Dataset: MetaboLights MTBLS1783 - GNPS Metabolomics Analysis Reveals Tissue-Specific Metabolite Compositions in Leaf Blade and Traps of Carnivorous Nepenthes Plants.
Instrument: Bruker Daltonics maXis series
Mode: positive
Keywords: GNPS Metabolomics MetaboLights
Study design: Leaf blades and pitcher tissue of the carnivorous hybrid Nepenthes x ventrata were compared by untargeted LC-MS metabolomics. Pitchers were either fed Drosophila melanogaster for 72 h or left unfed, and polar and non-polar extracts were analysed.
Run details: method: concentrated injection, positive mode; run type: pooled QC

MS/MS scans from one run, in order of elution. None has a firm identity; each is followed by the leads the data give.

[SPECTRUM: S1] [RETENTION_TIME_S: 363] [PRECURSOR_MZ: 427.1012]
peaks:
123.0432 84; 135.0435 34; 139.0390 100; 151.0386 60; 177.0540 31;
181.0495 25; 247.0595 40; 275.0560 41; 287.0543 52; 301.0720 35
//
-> C22H19O9+; most likely C22H18O9 as [M+H]+. No structure assigned.
Assigned peaks: 123.0432 C7H7O2+; 135.0435 C8H7O2+; 139.0390 C7H7O3+; 151.0386 C8H7O3+; 177.0540 C10H9O3+; 181.0495 C9H9O4+; 247.0595 C13H11O5+ (C9H8O4 lost); 275.0560 C14H11O6+ (C8H8O3 lost); 287.0543 C15H11O6+ (C7H8O3 lost)

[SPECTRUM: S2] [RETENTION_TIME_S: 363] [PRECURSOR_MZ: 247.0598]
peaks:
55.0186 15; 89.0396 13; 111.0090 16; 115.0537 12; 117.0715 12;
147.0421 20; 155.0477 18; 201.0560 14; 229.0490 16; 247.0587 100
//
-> Composition C13H11O5+; not identified further. A better scan would help confirm this.

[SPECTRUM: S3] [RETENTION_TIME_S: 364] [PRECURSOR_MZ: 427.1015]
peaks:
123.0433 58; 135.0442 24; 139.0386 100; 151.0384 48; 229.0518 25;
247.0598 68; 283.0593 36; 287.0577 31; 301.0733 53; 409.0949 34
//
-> C22H19O9+; most likely C22H18O9 as [M+H]+. No structure assigned. A better scan would help confirm this.
Assigned peaks: 123.0433 C7H7O2+; 135.0442 C8H7O2+; 139.0386 C7H7O3+; 151.0384 C8H7O3+; 247.0598 C13H11O5+ (C9H8O4 lost); 283.0593 C16H11O5+ (C6H8O4 lost)

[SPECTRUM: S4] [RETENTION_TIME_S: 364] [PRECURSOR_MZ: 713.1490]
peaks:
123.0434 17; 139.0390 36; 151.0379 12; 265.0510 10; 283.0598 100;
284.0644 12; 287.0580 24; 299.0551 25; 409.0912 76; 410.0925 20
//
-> C37H29O15+; most likely C37H28O15 as [M+H]+. No structure assigned.
Assigned peaks: 123.0434 C7H7O2+; 139.0390 C7H7O3+; 151.0379 C8H7O3+; 283.0598 C16H11O5+; 299.0551 C16H11O6+; 409.0912 C22H17O8+

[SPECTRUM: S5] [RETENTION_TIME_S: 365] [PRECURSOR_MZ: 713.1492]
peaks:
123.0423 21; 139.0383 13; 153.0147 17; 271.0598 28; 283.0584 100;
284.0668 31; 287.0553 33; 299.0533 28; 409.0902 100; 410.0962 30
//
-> C37H29O15+; most likely C37H28O15 as [M+H]+. No structure assigned.

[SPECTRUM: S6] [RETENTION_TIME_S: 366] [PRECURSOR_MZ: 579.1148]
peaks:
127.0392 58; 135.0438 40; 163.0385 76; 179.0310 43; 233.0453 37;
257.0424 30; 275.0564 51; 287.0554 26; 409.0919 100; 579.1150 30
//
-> By mass alone: 127.0392 C6H7O3+.

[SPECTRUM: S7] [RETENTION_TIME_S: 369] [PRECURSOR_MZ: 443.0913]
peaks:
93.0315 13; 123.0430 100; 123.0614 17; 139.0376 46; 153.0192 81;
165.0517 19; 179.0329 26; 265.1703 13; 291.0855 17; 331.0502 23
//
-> Unknown.

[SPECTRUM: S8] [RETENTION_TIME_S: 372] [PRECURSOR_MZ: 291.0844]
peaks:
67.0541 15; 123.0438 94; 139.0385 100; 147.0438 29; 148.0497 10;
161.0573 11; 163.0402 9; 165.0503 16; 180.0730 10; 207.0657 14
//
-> C15H15O6+; most likely C15H14O6 as [M+H]+. No structure assigned. A better scan would help confirm this.
Candidates for C15H14O6 [M+H]+, with the chance of each: epicatechin, Oc1cc(O)c2c(c1)OC(c1ccc(O)c(O)c1)C(O)C2: 0.32; 3`,4,4`,5,7-Pentahydroxyflavan, Oc1cc(O)c2c(c1)OC(c1ccc(O)c(O)c1)CC2O: 0.05; 2-(2,3-dihydroxyphenyl)-3,4-dihydro-2H-chromene-3,5,7-triol, Oc1cc(O)c2c(c1)OC(c1cccc(O)c1O)C(O)C2: 0.04; none of these: 0.59
Assigned peaks: 67.0541 C5H7+; 123.0438 C7H7O2+ (C8H8O4 lost); 139.0385 C7H7O3+ (C8H8O3 lost); 147.0438 C9H7O2+ (C6H8O4 lost); 207.0657 C11H11O4+ (C4H4O2 lost)

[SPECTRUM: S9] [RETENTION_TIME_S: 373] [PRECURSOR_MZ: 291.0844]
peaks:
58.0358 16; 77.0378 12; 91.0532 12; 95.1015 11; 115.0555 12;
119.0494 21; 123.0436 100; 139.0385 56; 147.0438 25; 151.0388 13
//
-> C15H15O6+; most likely C15H14O6 as [M+H]+. No structure assigned.
Candidates for C15H14O6 [M+H]+, with the chance of each: epicatechin, Oc1cc(O)c2c(c1)OC(c1ccc(O)c(O)c1)C(O)C2: 0.35; 3`,4,4`,5,7-Pentahydroxyflavan, Oc1cc(O)c2c(c1)OC(c1ccc(O)c(O)c1)CC2O: 0.05; 2-(2,3-dihydroxyphenyl)-3,4-dihydro-2H-chromene-3,5,7-triol, Oc1cc(O)c2c(c1)OC(c1cccc(O)c1O)C(O)C2: 0.04; none of these: 0.56
Assigned peaks: 77.0378 C6H5+; 91.0532 C7H7+; 119.0494 C8H7O+ (C7H8O5 lost); 123.0436 C7H7O2+ (C8H8O4 lost); 139.0385 C7H7O3+ (C8H8O3 lost); 147.0438 C9H7O2+ (C6H8O4 lost); 151.0388 C8H7O3+ (C7H8O3 lost)

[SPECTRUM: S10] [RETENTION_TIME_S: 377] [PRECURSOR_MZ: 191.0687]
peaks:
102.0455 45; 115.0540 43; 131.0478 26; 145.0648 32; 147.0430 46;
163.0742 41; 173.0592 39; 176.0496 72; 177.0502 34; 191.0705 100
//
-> Tentative composition C11H11O3+. A better scan would help confirm this.

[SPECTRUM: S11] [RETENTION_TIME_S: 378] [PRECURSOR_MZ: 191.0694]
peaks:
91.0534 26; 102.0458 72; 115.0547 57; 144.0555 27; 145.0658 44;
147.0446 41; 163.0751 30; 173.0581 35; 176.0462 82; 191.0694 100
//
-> Tentative composition C11H11O3+. A better scan would help confirm this.
Assigned peaks: 91.0534 C7H7+ (C4H4O3 lost); 102.0458 C8H6+•; 115.0547 C9H7+ (C2H4O3 lost); 147.0446 C9H7O2+ (C2H4O lost); 163.0751 C10H11O2+ (CO lost); 176.0462 C10H8O3+•; 191.0694 precursor

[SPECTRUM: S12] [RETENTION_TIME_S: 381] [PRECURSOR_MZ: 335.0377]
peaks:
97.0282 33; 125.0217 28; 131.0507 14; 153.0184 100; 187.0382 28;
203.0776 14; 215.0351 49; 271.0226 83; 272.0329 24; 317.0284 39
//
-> Composition C15H11O9+; not identified further. A better scan would help confirm this.
Assigned peaks: 97.0282 C5H5O2+; 153.0184 C7H5O4+ (C8H6O5 lost); 187.0382 C11H7O3+ (C4H4O6 lost); 317.0284 C15H9O8+ (H2O lost)

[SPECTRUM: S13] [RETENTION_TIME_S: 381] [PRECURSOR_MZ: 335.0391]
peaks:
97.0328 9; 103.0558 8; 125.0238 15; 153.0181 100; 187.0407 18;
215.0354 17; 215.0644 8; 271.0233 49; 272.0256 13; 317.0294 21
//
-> C15H11O9+; most likely C15H10O9 as [M+H]+. No structure assigned. A better scan would help confirm this.
Assigned peaks: 125.0238 C6H5O3+; 153.0181 C7H5O4+ (C8H6O5 lost); 317.0294 C15H9O8+ (H2O lost)

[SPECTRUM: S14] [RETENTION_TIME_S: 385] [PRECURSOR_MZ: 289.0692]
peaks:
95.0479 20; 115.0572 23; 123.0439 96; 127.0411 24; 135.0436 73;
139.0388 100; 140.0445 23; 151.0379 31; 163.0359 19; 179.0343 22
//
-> Composition C15H13O6+; not identified further. A better scan would help confirm this.
Candidates, with the chance of each: Oc1ccc2c(c1)OC1c3cc(O)c(O)cc3OC2C1O as [M+H]+: 0.04; Oc1ccc2c(c1)OC1c3c(O)cc(O)cc3OC2C1O as [M+H]+: 0.04; Epigallocatechin, Oc1cc(O)c2c(c1)OC(c1cc(O)c(O)c(O)c1)C(O)C2 as [M+H-H2O]+: 0.03; O=C1c2cc(O)cc(O)c2OCC1c1ccc(O)c(O)c1 as [M+H]+: 0.03; none of these: 0.86
Assigned peaks: 123.0439 C7H7O2+ (C8H6O4 lost); 135.0436 C8H7O2+ (C7H6O4 lost); 139.0388 C7H7O3+ (C8H6O3 lost); 151.0379 C8H7O3+ (C7H6O3 lost); 179.0343 C9H7O4+ (C6H6O2 lost)

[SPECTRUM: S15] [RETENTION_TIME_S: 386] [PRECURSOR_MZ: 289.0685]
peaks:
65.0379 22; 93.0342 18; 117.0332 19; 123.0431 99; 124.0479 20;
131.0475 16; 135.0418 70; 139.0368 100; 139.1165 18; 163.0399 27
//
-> Composition C15H13O6+; not identified further. A better scan would help confirm this. Much of the strong signal is not assigned to this ion.

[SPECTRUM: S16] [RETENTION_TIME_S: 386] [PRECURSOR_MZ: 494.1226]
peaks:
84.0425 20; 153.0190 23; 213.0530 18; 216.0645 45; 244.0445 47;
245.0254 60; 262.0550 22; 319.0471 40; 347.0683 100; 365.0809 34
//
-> C21H24N3O9S+; most likely C21H23N3O9S as [M+H]+. No structure assigned. Class: Carboxylic acids and derivatives. A better scan would help confirm this.
Candidates for C21H23N3O9S [M+H]+, with the chance of each: CC1=C(SCC(NC(=O)CCC(N)C(=O)O)C(=O)NCC(=O)O)C(=O)c2c(O)cccc2C1=O: 0.36; none of these: 0.64
Assigned peaks: 153.0190 C7H5O4+; 244.0445 C9H10NO7+; 262.0550 C9H12NO8+; 319.0471 C12H15O8S+ (C9H9N3O lost); 347.0683 C16H15N2O5S+ (C5H9NO4 lost); 365.0809 C16H17N2O6S+ (C5H7NO3 lost)

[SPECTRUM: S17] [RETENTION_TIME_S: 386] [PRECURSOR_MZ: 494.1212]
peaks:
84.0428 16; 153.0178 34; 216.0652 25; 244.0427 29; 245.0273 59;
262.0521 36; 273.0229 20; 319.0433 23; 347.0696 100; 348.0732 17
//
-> C21H24N3O9S+; most likely C21H23N3O9S as [M+H]+. No structure assigned. Class: Carboxylic acids and derivatives.
Candidates for C21H23N3O9S [M+H]+, with the chance of each: CC1=C(SCC(NC(=O)CCC(N)C(=O)O)C(=O)NCC(=O)O)C(=O)c2c(O)cccc2C1=O: 0.50; none of these: 0.50
Assigned peaks: 153.0178 C7H5O4+; 244.0427 C13H10NO2S+; 245.0273 C13H9O3S+; 273.0229 C10H9O9+; 347.0696 C16H15N2O5S+ (C5H9NO4 lost)

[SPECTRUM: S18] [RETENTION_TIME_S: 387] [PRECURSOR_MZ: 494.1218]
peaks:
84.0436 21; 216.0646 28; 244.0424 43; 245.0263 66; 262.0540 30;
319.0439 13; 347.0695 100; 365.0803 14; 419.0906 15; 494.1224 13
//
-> Tentatively CC1=C(SCC(NC(=O)CCC(N)C(=O)O)C(=O)NCC(=O)O)C(=O)c2c(O)cccc2C1=O or a related isomer (C21H23N3O9S, [M+H]+). Class: Carboxylic acids and derivatives.
Candidates for C21H23N3O9S [M+H]+, with the chance of each: CC1=C(SCC(NC(=O)CCC(N)C(=O)O)C(=O)NCC(=O)O)C(=O)c2c(O)cccc2C1=O: 0.50; none of these: 0.50
Assigned peaks: 84.0436 C4H6NO+; 244.0424 C13H10NO2S+; 245.0263 C13H9O3S+; 262.0540 C13H12NO3S+; 319.0439 C15H11O8+ (C6H13N3OS lost); 347.0695 C16H15N2O5S+ (C5H9NO4 lost); 365.0803 C16H17N2O6S+ (C5H7NO3 lost); 419.0906 C19H19N2O7S+ (C2H5NO2 lost); 494.1224 precursor

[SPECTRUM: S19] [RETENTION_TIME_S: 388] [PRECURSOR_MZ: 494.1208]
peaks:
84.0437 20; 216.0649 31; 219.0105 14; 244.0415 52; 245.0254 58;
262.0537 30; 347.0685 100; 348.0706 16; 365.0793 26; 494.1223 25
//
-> Tentatively CC1=C(SCC(NC(=O)CCC(N)C(=O)O)C(=O)NCC(=O)O)C(=O)c2c(O)cccc2C1=O or a related isomer (C21H23N3O9S, [M+H]+). Class: Carboxylic acids and derivatives.
Candidates for C21H23N3O9S [M+H]+, with the chance of each: CC1=C(SCC(NC(=O)CCC(N)C(=O)O)C(=O)NCC(=O)O)C(=O)c2c(O)cccc2C1=O: 0.50; none of these: 0.50
Assigned peaks: 84.0437 C4H6NO+; 219.0105 C11H7O3S+; 262.0537 C13H12NO3S+; 347.0685 C16H15N2O5S+ (C5H9NO4 lost); 365.0793 C16H17N2O6S+ (C5H7NO3 lost); 494.1223 precursor

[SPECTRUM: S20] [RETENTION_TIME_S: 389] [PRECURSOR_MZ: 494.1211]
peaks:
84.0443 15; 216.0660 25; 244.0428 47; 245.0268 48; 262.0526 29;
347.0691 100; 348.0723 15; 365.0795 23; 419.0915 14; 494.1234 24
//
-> Tentatively CC1=C(SCC(NC(=O)CCC(N)C(=O)O)C(=O)NCC(=O)O)C(=O)c2c(O)cccc2C1=O or a related isomer (C21H23N3O9S, [M+H]+).
Candidates for C21H23N3O9S [M+H]+, with the chance of each: CC1=C(SCC(NC(=O)CCC(N)C(=O)O)C(=O)NCC(=O)O)C(=O)c2c(O)cccc2C1=O: 0.51; none of these: 0.49
Assigned peaks: 84.0443 C4H6NO+; 216.0660 C12H10NO3+; 244.0428 C13H10NO2S+; 245.0268 C13H9O3S+; 262.0526 C13H12NO3S+; 347.0691 C16H15N2O5S+ (C5H9NO4 lost); 365.0795 C16H17N2O6S+ (C5H7NO3 lost); 419.0915 C19H19N2O7S+ (C2H5NO2 lost); 494.1234 precursor

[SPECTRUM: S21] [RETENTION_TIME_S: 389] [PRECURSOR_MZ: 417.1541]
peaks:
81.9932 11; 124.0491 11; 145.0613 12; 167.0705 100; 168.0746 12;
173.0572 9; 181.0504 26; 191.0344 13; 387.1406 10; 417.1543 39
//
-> Composition C22H25O8+; not identified further. A better scan would help confirm this.
Candidates for C22H26O9 [M+H-H2O]+, with the chance of each: Ciwujiatone, COc1cc(C(=O)C2COC(c3cc(OC)c(O)c(OC)c3)C2CO)cc(OC)c1O: 0.27; none of these: 0.73
Assigned peaks: 167.0705 C9H11O3+; 191.0344 C10H7O4+; 417.1543 precursor

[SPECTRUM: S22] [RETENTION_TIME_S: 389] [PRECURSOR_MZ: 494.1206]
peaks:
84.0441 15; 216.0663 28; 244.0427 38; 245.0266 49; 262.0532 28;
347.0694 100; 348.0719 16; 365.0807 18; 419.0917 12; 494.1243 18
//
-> Tentatively CC1=C(SCC(NC(=O)CCC(N)C(=O)O)C(=O)NCC(=O)O)C(=O)c2c(O)cccc2C1=O or a related isomer (C21H23N3O9S, [M+H]+).
Candidates for C21H23N3O9S [M+H]+, with the chance of each: CC1=C(SCC(NC(=O)CCC(N)C(=O)O)C(=O)NCC(=O)O)C(=O)c2c(O)cccc2C1=O: 0.51; none of these: 0.49
Assigned peaks: 84.0441 C4H6NO+; 216.0663 C12H10NO3+; 244.0427 C13H10NO2S+; 245.0266 C13H9O3S+; 262.0532 C13H12NO3S+; 347.0694 C16H15N2O5S+ (C5H9NO4 lost); 365.0807 C16H17N2O6S+ (C5H7NO3 lost); 419.0917 C19H19N2O7S+ (C2H5NO2 lost); 494.1243 precursor

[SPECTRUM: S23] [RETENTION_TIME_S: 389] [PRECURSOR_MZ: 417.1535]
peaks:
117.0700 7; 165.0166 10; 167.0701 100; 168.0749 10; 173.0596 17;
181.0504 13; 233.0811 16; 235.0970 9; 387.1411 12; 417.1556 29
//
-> Composition C22H25O8+; not identified further. A better scan would help confirm this.
Candidates for C22H26O9 [M+H-H2O]+, with the chance of each: Ciwujiatone, COc1cc(C(=O)C2COC(c3cc(OC)c(O)c(OC)c3)C2CO)cc(OC)c1O: 0.30; none of these: 0.70
Assigned peaks: 117.0700 C9H9+; 167.0701 C9H11O3+; 173.0596 C11H9O2+; 233.0811 C13H13O4+ (C9H12O4 lost); 235.0970 C13H15O4+ (C9H10O4 lost); 417.1556 precursor

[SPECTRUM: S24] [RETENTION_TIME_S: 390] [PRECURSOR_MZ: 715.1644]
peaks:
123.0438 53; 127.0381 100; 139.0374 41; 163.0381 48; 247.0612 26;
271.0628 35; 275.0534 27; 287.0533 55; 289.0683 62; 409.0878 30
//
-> By mass alone: 123.0438 C7H7O2+.

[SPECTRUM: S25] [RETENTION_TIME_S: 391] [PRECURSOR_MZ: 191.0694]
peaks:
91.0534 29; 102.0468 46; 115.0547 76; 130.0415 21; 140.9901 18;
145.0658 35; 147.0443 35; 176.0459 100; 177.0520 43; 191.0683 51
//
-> Neutral losses: CH2O2 to 145.0658. Tentative formulas, best first: C11H11O3+ 0.95. If C11H11O3+: fragment formulas: 147.0443 C9H7O2+, 115.0547 C9H7+, 91.0534 C7H7+.

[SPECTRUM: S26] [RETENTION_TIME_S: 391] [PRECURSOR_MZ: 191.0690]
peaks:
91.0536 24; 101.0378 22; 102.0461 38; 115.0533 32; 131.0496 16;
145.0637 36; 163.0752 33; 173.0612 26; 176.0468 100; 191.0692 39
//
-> Composition C11H11O3+; not identified further. A better scan would help confirm this.
Assigned peaks: 91.0536 C7H7+ (C4H4O3 lost); 101.0378 C8H5+ (C3H6O3 lost); 102.0461 C8H6+•; 115.0533 C9H7+ (C2H4O3 lost); 131.0496 C9H7O+ (C2H4O2 lost); 145.0637 C10H9O+ (CH2O2 lost); 163.0752 C10H11O2+ (CO lost); 176.0468 C10H8O3+•; 191.0692 precursor

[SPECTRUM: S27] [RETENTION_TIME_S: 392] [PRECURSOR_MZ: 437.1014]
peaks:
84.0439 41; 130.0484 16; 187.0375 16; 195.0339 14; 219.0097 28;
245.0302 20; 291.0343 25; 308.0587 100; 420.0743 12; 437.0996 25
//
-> Tentative composition C19H21N2O8S+. A better scan would help confirm this.
Assigned peaks: 84.0439 C4H6NO+; 187.0375 C3H11N2O5S+; 195.0339 C9H9NO2S+•; 291.0343 C17H9NO2S+•; 308.0587 C14H14NO5S+ (C5H7NO3 lost); 420.0743 C19H18NO8S+ (NH3 lost); 437.0996 precursor

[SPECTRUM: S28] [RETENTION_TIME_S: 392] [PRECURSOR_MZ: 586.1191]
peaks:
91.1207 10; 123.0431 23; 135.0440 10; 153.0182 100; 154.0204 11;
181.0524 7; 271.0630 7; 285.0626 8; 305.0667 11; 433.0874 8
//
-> Tentative composition C24H28NO14S+.
Assigned peaks: 123.0431 C7H7O2+; 135.0440 C8H7O2+; 153.0182 C7H5O4+; 181.0524 C6H13O4S+; 271.0630 C12H15O5S+; 305.0667 C18H11NO4+•

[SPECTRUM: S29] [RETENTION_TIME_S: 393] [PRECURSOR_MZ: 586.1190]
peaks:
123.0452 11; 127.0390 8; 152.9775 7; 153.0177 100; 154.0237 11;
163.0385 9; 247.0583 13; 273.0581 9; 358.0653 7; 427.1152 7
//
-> Tentative composition C24H28NO14S+.
Assigned peaks: 127.0390 C6H7O3+; 153.0177 C7H5O4+; 163.0385 C9H7O3+; 247.0583 C17H11S+; 273.0581 C15H13O3S+

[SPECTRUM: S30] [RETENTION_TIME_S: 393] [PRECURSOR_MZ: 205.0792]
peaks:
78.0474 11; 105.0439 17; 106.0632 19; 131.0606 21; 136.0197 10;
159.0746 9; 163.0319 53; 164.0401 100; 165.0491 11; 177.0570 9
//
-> C11H13N2S+; most likely C11H12N2S as [M+H]+. No structure assigned. A better scan would help confirm this.
Candidates for C11H12N2S [M+H]+, with the chance of each: 6-methyl-2-prop-2-enylsulfanyl-1H-benzimidazole, C=CCSc1nc2ccc(C)cc2[nH]1: 0.15; none of these: 0.85
Assigned peaks: 105.0439 C6H5N2+ (C5H8S lost); 131.0606 C8H7N2+ (C3H6S lost); 163.0319 C8H7N2S+ (C3H6 lost); 164.0401 C8H8N2S+•
